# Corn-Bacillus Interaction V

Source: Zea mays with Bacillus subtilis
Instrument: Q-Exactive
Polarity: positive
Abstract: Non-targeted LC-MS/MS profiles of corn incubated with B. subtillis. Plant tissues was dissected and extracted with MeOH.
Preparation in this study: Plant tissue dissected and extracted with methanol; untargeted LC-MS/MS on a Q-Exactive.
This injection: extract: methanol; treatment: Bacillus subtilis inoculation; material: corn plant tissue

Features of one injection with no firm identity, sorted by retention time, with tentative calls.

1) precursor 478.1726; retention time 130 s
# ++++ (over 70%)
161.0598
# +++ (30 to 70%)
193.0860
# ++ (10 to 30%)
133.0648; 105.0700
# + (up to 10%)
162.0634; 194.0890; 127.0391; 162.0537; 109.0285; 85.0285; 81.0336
By mass alone: 127.0391 C6H7O3+, 109.0285 C6H5O2+, 105.0700 C8H9+.

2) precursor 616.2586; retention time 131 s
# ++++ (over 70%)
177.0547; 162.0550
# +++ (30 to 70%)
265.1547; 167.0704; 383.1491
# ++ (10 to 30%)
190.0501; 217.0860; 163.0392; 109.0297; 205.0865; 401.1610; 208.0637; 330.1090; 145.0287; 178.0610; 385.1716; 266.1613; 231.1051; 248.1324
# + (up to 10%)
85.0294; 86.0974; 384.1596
Composition C28H42NO14+; not identified further. A better scan would help confirm this.

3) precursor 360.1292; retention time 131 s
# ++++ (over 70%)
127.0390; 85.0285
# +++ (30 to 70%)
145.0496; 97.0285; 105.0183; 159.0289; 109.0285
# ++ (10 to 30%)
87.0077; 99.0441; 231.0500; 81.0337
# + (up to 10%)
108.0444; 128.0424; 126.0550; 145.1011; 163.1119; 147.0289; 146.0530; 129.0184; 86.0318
Fragment formulas: 145.0496 C6H9O4+, 127.0390 C6H7O3+, 97.0285 C5H5O2+, 85.0285 C4H5O2+. Likely O=C(O)CC(=O)OCC1OC(Oc2ccccc2)C(O)C(O)C1O or a close isomer (C15H18O9, [M+NH4]+).
Candidates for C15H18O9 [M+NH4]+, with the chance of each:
  O=C(O)CC(=O)OCC1OC(Oc2ccccc2)C(O)C(O)C1O: 72%
  none of these: 28%
